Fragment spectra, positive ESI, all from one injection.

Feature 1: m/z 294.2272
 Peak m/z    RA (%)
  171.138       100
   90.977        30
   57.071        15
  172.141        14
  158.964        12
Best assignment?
Ion formula C14H32NO5+; adduct and structure open. Some main peaks are unassigned, so the spectrum may be mixed. RT = 4.3 min

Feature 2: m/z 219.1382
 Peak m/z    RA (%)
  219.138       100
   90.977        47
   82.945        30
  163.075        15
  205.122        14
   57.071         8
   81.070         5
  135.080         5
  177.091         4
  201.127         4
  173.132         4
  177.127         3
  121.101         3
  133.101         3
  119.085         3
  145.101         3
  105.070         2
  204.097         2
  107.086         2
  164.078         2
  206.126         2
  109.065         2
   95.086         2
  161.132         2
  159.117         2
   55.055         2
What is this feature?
Ion formula C14H19O2+; adduct and structure open. RT = 4.3 min

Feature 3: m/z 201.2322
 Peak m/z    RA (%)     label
  128.143       100 C8H18N+ (loss of C4H11N)
  129.147        10
  131.974         7
  157.049         7
  186.049         6
   81.070         5   C6H9+
  133.049         5
  123.117         4
  125.005         4
Identity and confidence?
Tentative composition C12H29N2+. This spectrum alone may not be enough to confirm it. Confidence 0.68. RT = 3.5 min

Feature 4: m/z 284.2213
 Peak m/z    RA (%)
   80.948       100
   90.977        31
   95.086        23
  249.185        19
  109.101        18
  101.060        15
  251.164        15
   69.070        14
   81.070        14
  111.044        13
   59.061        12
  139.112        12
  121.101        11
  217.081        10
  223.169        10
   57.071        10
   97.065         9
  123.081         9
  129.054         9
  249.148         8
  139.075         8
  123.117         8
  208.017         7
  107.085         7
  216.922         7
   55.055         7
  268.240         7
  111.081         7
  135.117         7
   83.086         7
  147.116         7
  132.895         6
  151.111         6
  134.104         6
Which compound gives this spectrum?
Tentative composition C16H30NO3+. Some main peaks are unassigned, so the spectrum may be mixed. RT = 4.0 min

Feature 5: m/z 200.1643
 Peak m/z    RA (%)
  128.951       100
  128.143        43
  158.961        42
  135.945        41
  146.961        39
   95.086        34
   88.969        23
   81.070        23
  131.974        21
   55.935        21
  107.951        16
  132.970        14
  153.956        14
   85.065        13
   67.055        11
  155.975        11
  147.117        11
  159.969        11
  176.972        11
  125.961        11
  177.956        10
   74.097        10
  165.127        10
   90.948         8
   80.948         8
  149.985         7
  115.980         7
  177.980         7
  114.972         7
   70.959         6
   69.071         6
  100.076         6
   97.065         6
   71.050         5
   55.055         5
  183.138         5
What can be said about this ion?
Tentative composition C11H22NO2+. Some main peaks are unassigned, so the spectrum may be mixed. RT = 2.3 min

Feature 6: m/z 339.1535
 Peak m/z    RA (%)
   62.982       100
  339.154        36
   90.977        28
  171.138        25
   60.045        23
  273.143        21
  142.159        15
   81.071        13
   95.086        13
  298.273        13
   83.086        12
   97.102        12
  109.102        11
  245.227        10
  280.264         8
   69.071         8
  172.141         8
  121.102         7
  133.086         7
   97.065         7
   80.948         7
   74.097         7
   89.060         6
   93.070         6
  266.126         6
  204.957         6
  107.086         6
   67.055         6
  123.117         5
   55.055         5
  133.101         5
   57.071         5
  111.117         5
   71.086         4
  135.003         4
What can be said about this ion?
Small ions: 142.159 C9H20N+, 133.101 C10H13+, 133.086 C6H13O3+, 123.117 C9H15+, 121.102 C9H13+, 109.102 C8H13+, 107.086 C8H11+, 97.102 C7H13+, 97.065 C6H9O+, 95.086 C7H11+, 93.070 C7H9+, 89.060 C4H9O2+, 83.086 C6H11+. RT = 4.4 min

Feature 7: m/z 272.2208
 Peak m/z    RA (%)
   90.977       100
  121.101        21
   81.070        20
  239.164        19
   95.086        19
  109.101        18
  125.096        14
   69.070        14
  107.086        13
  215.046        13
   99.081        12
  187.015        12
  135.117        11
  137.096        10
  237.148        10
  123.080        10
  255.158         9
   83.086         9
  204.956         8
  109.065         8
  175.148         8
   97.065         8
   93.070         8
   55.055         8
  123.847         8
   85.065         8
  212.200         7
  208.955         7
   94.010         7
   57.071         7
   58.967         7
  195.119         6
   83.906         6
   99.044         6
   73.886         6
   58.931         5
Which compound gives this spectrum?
Small ions: 125.096 C8H13O+, 109.101 C8H13+, 99.081 C6H11O+, 99.044 C5H7O2+, 97.065 C6H9O+, 95.086 C7H11+, 85.065 C5H9O+, 83.086 C6H11+, 81.070 C6H9+, 69.070 C5H9+. RT = 3.7 min

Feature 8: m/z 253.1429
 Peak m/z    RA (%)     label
  253.143       100 C14H21O4+ precursor
  151.075        57 C9H11O2+
  235.132        31 C14H19O3+ (loss of H2O)
  179.070        28 C10H11O3+ (loss of C4H10O)
   57.071        17   C4H9+
   95.086        17  C7H11+
  123.080        15 C8H11O+
  109.101        13  C8H13+
   81.070        12   C6H9+
   80.948        12
  123.117         9  C9H15+
   97.065         9  C6H9O+
  159.117         9 C12H15+ (loss of C2H6O4)
  237.148         9
   85.102         9  C6H13+
   93.070         9   C7H9+
  121.101         9  C9H13+
  119.085         8  C9H11+
   67.055         8   C5H7+
  115.076         8 C6H11O2+
   89.060         8
  128.954         8
   69.070         8   C5H9+
  177.127         8 C12H17O+ (loss of C2H4O3)
  147.116         7 C11H15+
  161.132         7 C12H17+ (loss of C2H4O4)
  109.065         7  C7H9O+
   71.050         7  C4H7O+
   82.945         7
  107.086         7  C8H11+
  152.078         6
  219.138         6
  235.169         6
  131.085         6 C10H11+
  236.136         6
  175.148         6 C13H19+ (loss of CH2O4)
What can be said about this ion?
Ion C14H21O4+, likely [M+H]+ of C14H20O4; structure open. Confidence 0.87. RT = 3.9 min

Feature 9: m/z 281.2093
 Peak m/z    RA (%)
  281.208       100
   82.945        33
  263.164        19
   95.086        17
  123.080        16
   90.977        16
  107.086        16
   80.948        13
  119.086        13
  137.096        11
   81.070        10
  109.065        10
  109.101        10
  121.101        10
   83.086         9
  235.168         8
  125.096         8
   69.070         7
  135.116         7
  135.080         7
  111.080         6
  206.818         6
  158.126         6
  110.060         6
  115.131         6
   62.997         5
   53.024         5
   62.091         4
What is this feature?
Precursor loses C2H6O to 235.168. Small ions: 137.096 C9H13O+, 135.080 C9H11O+, 123.080 C8H11O+, 121.101 C9H13+, 119.086 C9H11+, 111.080 C7H11O+, 83.086 C6H11+, 81.070 C6H9+, 69.070 C5H9+. RT = 4.0 min

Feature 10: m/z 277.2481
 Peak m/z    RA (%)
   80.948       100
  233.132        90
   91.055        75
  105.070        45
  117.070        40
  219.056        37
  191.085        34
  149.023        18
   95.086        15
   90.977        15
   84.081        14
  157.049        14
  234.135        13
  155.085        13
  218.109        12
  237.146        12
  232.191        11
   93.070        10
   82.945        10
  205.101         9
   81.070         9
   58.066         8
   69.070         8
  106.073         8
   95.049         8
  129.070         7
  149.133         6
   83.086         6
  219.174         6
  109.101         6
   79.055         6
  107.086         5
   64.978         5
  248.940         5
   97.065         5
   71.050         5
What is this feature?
Precursor loses C2H7N to 232.191. Small ions: 69.070 C5H9+. RT = 3.8 min

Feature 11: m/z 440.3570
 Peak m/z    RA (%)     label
   89.060       100 C4H9O2+
  239.148        95 C10H23O6+
  133.086        66 C6H13O3+
   90.977        30
  240.152        13
  177.112        13 C8H17O4+
  158.964        11
  195.122         6 C8H19O5+
   90.064         5
  151.096         5 C6H15O4+
  134.089         4
Best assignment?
Ion C22H50NO7+, likely [M+NH4]+ of C22H46O7; structure open. Confidence 0.92. RT = 4.3 min.
Candidates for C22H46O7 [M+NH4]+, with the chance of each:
  OCCCCCCCCCCCCOCCOCCOCCOCCOCCO (0.21)
  CCCCCCCCCCC(O)COCCOCCOCCOCCOCCO (0.05)
  not listed (0.74)

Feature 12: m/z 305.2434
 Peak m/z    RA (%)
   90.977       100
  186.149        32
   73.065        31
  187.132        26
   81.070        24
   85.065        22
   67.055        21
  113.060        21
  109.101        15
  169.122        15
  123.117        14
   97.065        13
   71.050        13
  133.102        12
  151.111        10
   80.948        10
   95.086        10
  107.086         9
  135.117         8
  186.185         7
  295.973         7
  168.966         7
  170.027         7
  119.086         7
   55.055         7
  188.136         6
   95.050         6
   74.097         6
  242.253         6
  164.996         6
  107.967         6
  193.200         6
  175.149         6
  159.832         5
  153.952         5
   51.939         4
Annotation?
Small ions: 123.117 C9H15+, 113.060 C6H9O2+, 109.101 C8H13+, 97.065 C6H9O+, 95.086 C7H11+, 95.050 C6H7O+, 85.065 C5H9O+, 81.070 C6H9+, 74.097 C4H12N+, 73.065 C4H9O+, 71.050 C4H7O+, 67.055 C5H7+. RT = 3.3 min

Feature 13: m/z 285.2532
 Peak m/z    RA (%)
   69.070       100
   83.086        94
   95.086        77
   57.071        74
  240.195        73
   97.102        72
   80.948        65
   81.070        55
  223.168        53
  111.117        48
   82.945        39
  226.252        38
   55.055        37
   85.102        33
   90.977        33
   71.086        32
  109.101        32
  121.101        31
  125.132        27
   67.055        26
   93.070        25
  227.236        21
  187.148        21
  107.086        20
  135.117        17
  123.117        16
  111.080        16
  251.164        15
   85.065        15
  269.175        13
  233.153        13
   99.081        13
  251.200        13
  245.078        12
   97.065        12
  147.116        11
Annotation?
Precursor loses C2H7N to 240.195. Small ions: 135.117 C10H15+, 125.132 C9H17+, 123.117 C9H15+, 111.117 C8H15+, 111.080 C7H11O+, 109.101 C8H13+, 99.081 C6H11O+, 97.102 C7H13+, 97.065 C6H9O+, 95.086 C7H11+, 85.102 C6H13+, 85.065 C5H9O+, 83.086 C6H11+, 81.070 C6H9+, 71.086 C5H11+, 69.070 C5H9+, 67.055 C5H7+. Ranked ion formulas (unconfirmed): C16H33N2O2+ 0.33. RT = 4.2 min

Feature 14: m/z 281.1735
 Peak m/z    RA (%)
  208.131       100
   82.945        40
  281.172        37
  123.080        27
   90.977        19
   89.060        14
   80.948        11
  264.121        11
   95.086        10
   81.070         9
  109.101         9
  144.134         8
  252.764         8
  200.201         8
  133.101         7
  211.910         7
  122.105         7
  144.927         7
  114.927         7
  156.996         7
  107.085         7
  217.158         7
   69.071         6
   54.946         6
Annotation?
Small ions: 133.101 C10H13+, 123.080 C8H11O+, 109.101 C8H13+, 107.085 C8H11+, 95.086 C7H11+, 89.060 C4H9O2+, 81.070 C6H9+. RT = 3.4 min

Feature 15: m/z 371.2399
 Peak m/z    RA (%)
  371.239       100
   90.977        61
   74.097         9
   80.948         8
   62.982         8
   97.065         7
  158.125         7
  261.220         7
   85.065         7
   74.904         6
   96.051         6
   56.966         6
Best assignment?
Ion formula C18H36NaO6+; adduct and structure open. Another ion of the same compound would help confirm this. RT = 3.6 min

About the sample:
Mass spectrometer: Q Exactive
Sample: run type: blank
Data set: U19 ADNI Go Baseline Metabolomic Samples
Tags: plasma
